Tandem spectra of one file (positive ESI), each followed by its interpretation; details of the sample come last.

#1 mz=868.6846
117.0906(4.1%) <C6H13O2+> / 175.1325(3.8%) / 261.2192(2.0%) / 688.6239(16.1%) <C44H82NO4+ loss of C6H12O6> / 689.6230(6.4%)
706.6331(100.0%) <C44H84NO5+ loss of C6H10O5> / 706.7197(3.3%) / 707.6363(49.6%) / 708.6413(10.1%) / 868.6869(12.1%) <C50H94NO10+ (precursor)>
Which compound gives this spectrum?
Ion formula probably C50H94NO10+. This ion alone may not settle the call. (p = 0.84). Eluted at 15.7 min.

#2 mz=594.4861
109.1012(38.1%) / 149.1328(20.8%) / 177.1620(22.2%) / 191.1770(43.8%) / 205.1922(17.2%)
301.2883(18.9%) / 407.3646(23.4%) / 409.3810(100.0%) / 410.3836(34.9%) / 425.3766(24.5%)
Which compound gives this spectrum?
Low-mass fragments fit 149.1328 C11H17+. No formula scored well. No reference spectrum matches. Eluted at 15.8 min.

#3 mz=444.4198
109.1014(40.1%) <C8H13+> / 123.1167(35.6%) <C9H15+> / 135.1167(40.0%) <C10H15+> / 137.1319(47.7%) <C10H17+> / 149.1321(59.5%) <C11H17+>
163.1476(55.9%) <C12H19+> / 175.1471(36.3%) <C13H19+> / 177.1629(75.9%) <C13H21+> / 191.1784(54.5%) <C14H23+> / 409.3824(100.0%) <C30H49+ loss of H2O + NH3>
What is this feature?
Likely formula C30H50O ([M+NH4]+, ion C30H54NO+). Likely class: Prenol lipids. (p = 0.88). Eluted at 15.8 min.

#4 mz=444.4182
95.0865(46.3%) <C7H11+> / 109.1013(44.0%) <C8H13+> / 135.1169(38.8%) <C10H15+> / 137.1322(46.9%) <C10H17+> / 149.1317(51.1%) <C11H17+>
163.1471(54.5%) <C12H19+> / 175.1471(36.7%) <C13H19+> / 177.1628(71.3%) <C13H21+> / 191.1781(59.3%) <C14H23+> / 409.3821(100.0%) <C30H49+ loss of H2O + NH3>
What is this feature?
Likely formula C30H50O ([M+NH4]+, ion C30H54NO+). Likely class: Prenol lipids. (p = 0.87). Eluted at 15.7 min.

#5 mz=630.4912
169.0486(14.9%) <C8H9O4+> / 197.0795(12.2%) <C10H13O4+> / 223.0585(11.9%) <C11H11O5+> / 239.0537(18.7%) <C11H11O6+> / 241.0692(100.0%) <C11H13O6+>
242.0732(12.8%) / 297.1315(68.6%) <C15H21O6+> / 298.1358(11.5%) / 315.1421(26.6%) <C15H23O7+> / 371.2051(26.0%)
What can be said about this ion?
Ion formula probably C35H68NO8+. (p = 0.56). Eluted at 15.9 min.

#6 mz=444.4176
109.1011(22.1%) <C8H13+> / 137.1318(18.4%) <C10H17+> / 149.1316(20.4%) <C11H17+> / 163.1473(27.0%) <C12H19+> / 189.1620(18.6%) <C14H21+>
191.1771(25.3%) <C14H23+> / 203.1791(15.6%) <C15H23+> / 409.3821(100.0%) <C30H49+ loss of H2O + NH3> / 410.3843(31.0%) / 427.3922(28.9%) <C30H51O+ loss of NH3>
What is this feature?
Likely formula C30H50O ([M+NH4]+, ion C30H54NO+). Likely class: Prenol lipids. (p = 0.88). Eluted at 15.6 min.

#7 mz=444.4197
109.1015(62.8%) <C8H13+> / 121.1014(69.6%) <C9H13+> / 123.1171(59.7%) <C9H15+> / 135.1165(64.1%) <C10H15+> / 137.1322(59.3%) <C10H17+>
149.1320(92.1%) <C11H17+> / 163.1475(51.7%) <C12H19+> / 177.1628(58.9%) <C13H21+> / 191.1785(51.8%) <C14H23+> / 409.3826(100.0%) <C30H49+ loss of H2O + NH3>
What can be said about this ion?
Likely formula C30H50O ([M+NH4]+, ion C30H54NO+). Likely class: Prenol lipids. (p = 0.86). Eluted at 15.9 min.

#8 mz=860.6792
662.6072(15.6%) <C42H80NO4+ loss of C6H14O7> / 663.6110(7.2%) / 680.6187(100.0%) <C42H82NO5+ loss of C6H12O6> / 681.6213(45.4%) / 682.6268(9.4%)
842.6687(10.7%) <C48H92NO10+ loss of H2O> / 843.6724(5.9%)
What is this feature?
Tentatively the lipid HexCer 42:1;O5 (C48H93NO11, [M+H]+). (p = 0.65). Eluted at 15.5 min.

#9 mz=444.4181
109.1008(19.8%) <C8H13+> / 123.1167(23.4%) <C9H15+> / 137.1321(29.9%) <C10H17+> / 149.1322(25.3%) <C11H17+> / 189.1625(20.5%) <C14H21+>
191.1781(35.2%) <C14H23+> / 203.1775(20.1%) <C15H23+> / 409.3824(100.0%) <C30H49+ loss of H2O + NH3> / 410.3847(34.0%) / 427.3923(30.7%) <C30H51O+ loss of NH3>
Which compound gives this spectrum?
Likely formula C30H50O ([M+NH4]+, ion C30H54NO+). Likely class: Prenol lipids. (p = 0.88). Eluted at 15.6 min.

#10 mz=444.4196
109.1013(54.3%) <C8H13+> / 121.1013(69.4%) <C9H13+> / 123.1170(52.3%) <C9H15+> / 135.1165(60.6%) <C10H15+> / 137.1322(58.3%) <C10H17+>
149.1319(85.9%) <C11H17+> / 163.1472(45.6%) <C12H19+> / 177.1631(53.7%) <C13H21+> / 191.1785(51.0%) <C14H23+> / 409.3816(100.0%) <C30H49+ loss of H2O + NH3>
Which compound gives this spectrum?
Likely formula C30H50O ([M+NH4]+, ion C30H54NO+). Likely class: Prenol lipids. (p = 0.86). Eluted at 15.9 min.

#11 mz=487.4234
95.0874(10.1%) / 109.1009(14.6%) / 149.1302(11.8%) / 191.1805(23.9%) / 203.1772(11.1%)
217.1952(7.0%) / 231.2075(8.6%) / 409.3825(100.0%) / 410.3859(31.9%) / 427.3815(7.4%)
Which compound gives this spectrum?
Formula candidates: C31H55N2O2+ (score 0.14, explains 87%). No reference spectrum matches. Eluted at 15.6 min.

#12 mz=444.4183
109.1023(18.0%) <C8H13+> / 123.1167(16.6%) <C9H15+> / 137.1323(18.1%) <C10H17+> / 149.1321(17.1%) <C11H17+> / 163.1476(15.1%) <C12H19+>
191.1782(26.4%) <C14H23+> / 229.1931(16.0%) <C17H25+> / 409.3818(100.0%) <C30H49+ loss of H2O + NH3> / 410.3856(33.7%) / 427.3915(36.2%) <C30H51O+ loss of NH3>
What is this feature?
Likely formula C30H50O ([M+NH4]+, ion C30H54NO+). Likely class: Prenol lipids. (p = 0.88). Eluted at 15.6 min.

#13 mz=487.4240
109.1014(40.7%) <C8H13+> / 121.1003(35.2%) <C9H13+> / 123.1161(29.4%) <C9H15+> / 135.1165(34.8%) <C10H15+> / 137.1313(36.4%) <C10H17+>
149.1318(56.6%) <C11H17+> / 177.1628(45.2%) <C13H21+> / 191.1777(30.0%) <C14H23+> / 409.3806(100.0%) / 410.3859(35.4%)
Best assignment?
Ion formula probably C31H55N2O2+. This ion alone may not settle the call. (p = 0.60). Eluted at 15.8 min.

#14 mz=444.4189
95.0865(49.2%) <C7H11+> / 109.1015(49.1%) <C8H13+> / 135.1162(43.2%) <C10H15+> / 137.1321(55.3%) <C10H17+> / 149.1319(60.5%) <C11H17+>
163.1475(66.5%) <C12H19+> / 175.1470(46.5%) <C13H19+> / 177.1631(91.4%) <C13H21+> / 191.1784(63.4%) <C14H23+> / 409.3818(100.0%) <C30H49+ loss of H2O + NH3>
Identity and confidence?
Likely formula C30H50O ([M+NH4]+, ion C30H54NO+). Likely class: Prenol lipids. (p = 0.87). Eluted at 15.8 min.

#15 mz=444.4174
95.0861(15.0%) <C7H11+> / 109.1012(17.2%) <C8H13+> / 123.1164(14.8%) <C9H15+> / 137.1324(27.7%) <C10H17+> / 149.1307(17.4%) <C11H17+>
163.1482(16.2%) <C12H19+> / 191.1783(28.3%) <C14H23+> / 409.3813(100.0%) <C30H49+ loss of H2O + NH3> / 410.3859(31.8%) / 427.3952(34.6%) <C30H51O+ loss of NH3>
What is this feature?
Likely formula C30H50O ([M+NH4]+, ion C30H54NO+). Likely class: Prenol lipids. (p = 0.88). Eluted at 15.5 min.

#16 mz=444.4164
109.1009(28.8%) <C8H13+> / 137.1327(29.6%) <C10H17+> / 149.0237(27.3%) / 149.1324(32.4%) <C11H17+> / 163.1487(22.1%) <C12H19+>
185.1162(34.4%) / 203.1275(100.0%) / 315.2521(28.8%) / 409.3817(50.8%) <C30H49+ loss of H2O + NH3> / 427.3861(40.0%)
Identity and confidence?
Composition C30H54NO+; not identified further. This scan alone may not settle the call. (p = 0.95). Eluted at 15.5 min.

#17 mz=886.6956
261.2206(2.9%) / 688.6249(20.0%) <C44H82NO4+ loss of C6H14O7> / 689.6237(8.2%) / 706.6330(100.0%) <C44H84NO5+ loss of C6H12O6> / 707.6361(49.6%)
708.6409(10.1%) / 724.6451(4.8%) <C44H86NO6+ loss of C6H10O5> / 725.6462(2.3%) / 868.6888(11.3%) <C50H94NO10+ loss of H2O> / 869.6857(7.0%)
Identity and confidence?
Likely the lipid HexCer 44:2;O5 (C50H95NO11, [M+H]+). (p = 0.80). Eluted at 15.6 min.

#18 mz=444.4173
81.0715(22.5%) <C6H9+> / 109.1009(23.4%) <C8H13+> / 123.1164(23.0%) <C9H15+> / 137.1321(31.8%) <C10H17+> / 149.1323(21.4%) <C11H17+>
163.1473(24.9%) <C12H19+> / 191.1790(35.0%) <C14H23+> / 409.3816(100.0%) <C30H49+ loss of H2O + NH3> / 410.3845(33.3%) / 427.3914(32.9%) <C30H51O+ loss of NH3>
What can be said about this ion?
Likely formula C30H50O ([M+NH4]+, ion C30H54NO+). Likely class: Prenol lipids. (p = 0.88). Eluted at 15.6 min.

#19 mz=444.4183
109.1015(16.5%) <C8H13+> / 137.1321(18.4%) <C10H17+> / 149.1318(15.7%) <C11H17+> / 189.1624(16.7%) <C14H21+> / 191.1782(35.1%) <C14H23+>
203.1788(19.1%) <C15H23+> / 259.2403(14.9%) <C19H31+ loss of C11H23NO> / 409.3824(100.0%) <C30H49+ loss of H2O + NH3> / 410.3856(34.3%) / 427.3929(21.5%) <C30H51O+ loss of NH3>
Best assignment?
Likely formula C30H50O ([M+NH4]+, ion C30H54NO+). Likely class: Prenol lipids. (p = 0.88). Eluted at 15.7 min.

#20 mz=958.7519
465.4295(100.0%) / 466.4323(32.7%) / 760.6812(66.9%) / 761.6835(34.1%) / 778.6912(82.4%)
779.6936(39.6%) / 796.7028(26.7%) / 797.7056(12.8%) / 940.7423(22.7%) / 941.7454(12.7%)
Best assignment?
Losses from the precursor: H2O to 940.7423, C6H10O5 to 796.7028, C6H12O6 to 778.6912. No formula scored well. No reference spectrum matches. Eluted at 15.6 min.

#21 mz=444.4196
109.1016(54.5%) <C8H13+> / 121.1011(68.9%) <C9H13+> / 123.1170(52.7%) <C9H15+> / 135.1167(59.5%) <C10H15+> / 137.1321(55.8%) <C10H17+>
149.1321(88.1%) <C11H17+> / 163.1472(48.0%) <C12H19+> / 177.1629(61.4%) <C13H21+> / 191.1785(49.0%) <C14H23+> / 409.3822(100.0%) <C30H49+ loss of H2O + NH3>
Best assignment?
Likely formula C30H50O ([M+NH4]+, ion C30H54NO+). Likely class: Prenol lipids. (p = 0.87). Eluted at 15.8 min.

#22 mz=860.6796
662.6086(20.9%) <C42H80NO4+ loss of C6H14O7> / 663.6111(8.4%) / 680.6193(100.0%) <C42H82NO5+ loss of C6H12O6> / 681.6227(48.0%) / 682.6260(9.7%)
842.6718(13.1%) <C48H92NO10+ loss of H2O> / 843.6748(7.7%)
Identity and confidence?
Tentatively the lipid HexCer 42:1;O5 (C48H93NO11, [M+H]+). (p = 0.65). Eluted at 15.6 min.

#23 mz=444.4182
109.1019(19.4%) <C8H13+> / 137.1324(15.0%) <C10H17+> / 149.1321(16.0%) <C11H17+> / 163.1468(19.0%) <C12H19+> / 189.1629(17.1%) <C14H21+>
191.1781(22.1%) <C14H23+> / 259.2398(13.2%) <C19H31+ loss of C11H23NO> / 409.3819(100.0%) <C30H49+ loss of H2O + NH3> / 410.3859(35.0%) / 427.3926(41.5%) <C30H51O+ loss of NH3>
What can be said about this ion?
Likely formula C30H50O ([M+NH4]+, ion C30H54NO+). Likely class: Prenol lipids. (p = 0.88). Eluted at 15.6 min.

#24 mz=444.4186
109.1015(17.0%) <C8H13+> / 137.1314(19.9%) <C10H17+> / 149.1311(15.3%) <C11H17+> / 163.1463(15.9%) <C12H19+> / 189.1624(15.0%) <C14H21+>
191.1784(27.1%) <C14H23+> / 229.1939(14.7%) <C17H25+> / 409.3824(100.0%) <C30H49+ loss of H2O + NH3> / 410.3840(34.8%) / 427.3914(32.8%) <C30H51O+ loss of NH3>
Which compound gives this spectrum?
Likely formula C30H50O ([M+NH4]+, ion C30H54NO+). Likely class: Prenol lipids. (p = 0.88). Eluted at 15.6 min.

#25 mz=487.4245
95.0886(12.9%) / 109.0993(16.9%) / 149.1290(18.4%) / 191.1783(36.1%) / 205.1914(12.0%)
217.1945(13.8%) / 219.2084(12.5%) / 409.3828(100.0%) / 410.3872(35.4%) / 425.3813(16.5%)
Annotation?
Formula candidates: C31H55N2O2+ (score 0.54, explains 95%). The first would be C31H54N2O2 as [M+H]+. If C31H55N2O2+: peaks explained: 425.3813 C30H49O+, 217.1945 C16H25+, 205.1914 C10H25N2O2+, 191.1783 C14H23+, 149.1290 C6H17N2O2+, 109.0993 C8H13+. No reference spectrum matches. Eluted at 15.7 min.

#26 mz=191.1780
73.0694(4.8%) / 95.0894(10.5%) / 96.0911(4.9%) / 97.1018(4.9%) <C7H13+ loss of C7H10> / 107.0856(6.9%) <C8H11+ loss of C6H12>
109.1015(19.4%) <C8H13+ loss of C6H10> / 121.1043(15.9%) / 122.1067(5.1%) / 135.1165(29.0%) <C10H15+ loss of C4H8> / 191.1789(100.0%) <C14H23+ (precursor)>
Best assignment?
Composition C14H23+; not identified further. This scan alone may not settle the call. (p = 0.98). Eluted at 15.8 min.

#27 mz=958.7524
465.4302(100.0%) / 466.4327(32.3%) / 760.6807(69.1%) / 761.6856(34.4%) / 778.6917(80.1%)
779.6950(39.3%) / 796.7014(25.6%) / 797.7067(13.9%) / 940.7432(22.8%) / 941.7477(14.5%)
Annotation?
Losses from the precursor: H2O to 940.7432, C6H10O5 to 796.7014, C6H12O6 to 778.6917. No formula scored well. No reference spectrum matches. Eluted at 15.6 min.

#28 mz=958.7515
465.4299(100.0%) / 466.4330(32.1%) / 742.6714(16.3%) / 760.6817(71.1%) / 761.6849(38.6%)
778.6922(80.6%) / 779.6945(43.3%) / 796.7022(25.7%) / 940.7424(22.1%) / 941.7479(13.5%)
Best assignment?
Losses from the precursor: H2O to 940.7424, C6H10O5 to 796.7022, C6H12O6 to 778.6922. No formula scored well. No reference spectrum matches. Eluted at 15.7 min.

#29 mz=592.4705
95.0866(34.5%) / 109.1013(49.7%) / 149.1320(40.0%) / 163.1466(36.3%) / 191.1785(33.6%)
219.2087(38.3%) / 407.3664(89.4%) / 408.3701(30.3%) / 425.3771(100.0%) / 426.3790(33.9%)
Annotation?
Low-mass fragments fit 95.0866 C7H11+. Formula candidates: C39H62NO3+ (score 0.39, explains 95%). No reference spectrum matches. Eluted at 15.7 min.

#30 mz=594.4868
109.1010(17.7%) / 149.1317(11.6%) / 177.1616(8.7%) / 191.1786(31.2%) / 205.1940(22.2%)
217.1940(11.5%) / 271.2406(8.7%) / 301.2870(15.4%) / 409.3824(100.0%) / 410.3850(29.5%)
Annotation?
Formula candidates: C39H64NO3+ (score 0.57, explains 94%). If C39H64NO3+: fragments: 409.3824 C30H49+, 301.2870 C22H37+, 271.2406 C20H31+, 217.1940 C16H25+, 205.1940 C15H25+, 191.1786 C14H23+, 177.1616 C13H21+, 149.1317 C11H17+, 109.1010 C8H13+. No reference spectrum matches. Eluted at 15.8 min.

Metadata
Source given for the study: eudicotyledons
Acquired on: Maxis II q-TOF
Preparation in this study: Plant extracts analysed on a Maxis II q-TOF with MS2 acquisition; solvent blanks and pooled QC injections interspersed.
Material: main branch
Project: Various plant parts
